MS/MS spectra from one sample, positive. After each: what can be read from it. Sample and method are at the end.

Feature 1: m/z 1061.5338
1061.533	999	C53H82NaO20+ (precursor)
477.122	301
478.122	61
145.047	36	C4H10NaO4+
423.359	35
424.367	28
415.118	23
85.026	22	C2H6NaO2+
Call: Tentatively 3-Rha(1-2)Ara(1-2)GluA-22-DDMP Soyasaponenol B (NMR), CC1=C(O)C(=O)CC(OC2CC(C)(C)CC3C4=CCC5C6(C)CCC(OC7OC(C(=O)O)C(O)C(O)C7OC7OCC(O)C(O)C7OC7OC(C)C(O)C(O)C7O)C(C)(CO)C6CCC5(C)C4(C)CCC23C)O1 or a related isomer (C53H82O20, [M+Na]+). Class: Organooxygen compounds. A better scan would help confirm this. Eluted at 6.2 min.
Candidates for C53H82O20 [M+Na]+, with the chance of each: 3-Rha(1-2)Ara(1-2)GluA-22-DDMP Soyasaponenol B (NMR), CC1=C(O)C(=O)CC(OC2CC(C)(C)CC3C4=CCC5C6(C)CCC(OC7OC(C(=O)O)C(O)C(O)C7OC7OCC(O)C(O)C7OC7OC(C)C(O)C(O)C7O)C(C)(CO)C6CCC5(C)C4(C)CCC23C)O1 0.34 | other 0.66

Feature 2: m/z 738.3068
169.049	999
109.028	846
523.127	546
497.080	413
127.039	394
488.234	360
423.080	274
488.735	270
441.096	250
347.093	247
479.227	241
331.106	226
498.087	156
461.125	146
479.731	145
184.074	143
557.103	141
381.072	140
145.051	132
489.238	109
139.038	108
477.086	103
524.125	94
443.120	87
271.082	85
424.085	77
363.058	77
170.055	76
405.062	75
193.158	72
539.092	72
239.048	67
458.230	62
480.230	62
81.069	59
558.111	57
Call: By mass alone: 127.039 C6H7O3+, 81.069 C6H9+. No confident formula. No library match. Eluted at 5.4 min.

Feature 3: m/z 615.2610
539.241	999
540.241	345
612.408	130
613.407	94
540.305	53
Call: Tentative composition C34H40NaO9+. Eluted at 8.8 min.
Candidates for C34H40O9 [M+Na]+, with the chance of each: COc1cc(CC2CC#CC3CCCC34CCC(C4)Oc3cc(cc(O)c3O)C3CC(OC(=O)CO)CC2O3)ccc1O (in silico) 0.17 | other 0.83

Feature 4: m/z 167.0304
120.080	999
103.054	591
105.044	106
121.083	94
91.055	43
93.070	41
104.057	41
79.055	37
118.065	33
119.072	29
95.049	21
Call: No confident formula. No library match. Eluted at 0.5 min.

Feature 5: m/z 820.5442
184.073	999
637.482	558
761.473	501	C41H71NaO9P+ (C3H9N lost)
820.548	453	C44H80NNaO9P+ (precursor)
185.075	194
638.478	180
762.481	179	C41H72NaO9P+•
146.981	122	C2H5NaO4P+
817.571	90
86.095	82	C5H12N+
818.589	81
635.476	63
631.564	61
632.576	60	C42H75NNaO+
818.537	55
639.500	48
Call: Tentative composition C44H80NNaO9P+. Class: Glycerophospholipids. A better scan would help confirm this. Eluted at 9.3 min.

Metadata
Source given for the study: food metagenome
Mass spectrometer: maXis
Material: food
Extract: ethanol-water
Method: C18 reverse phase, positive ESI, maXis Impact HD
Data set: GFOP - Food - Plate1-26;28
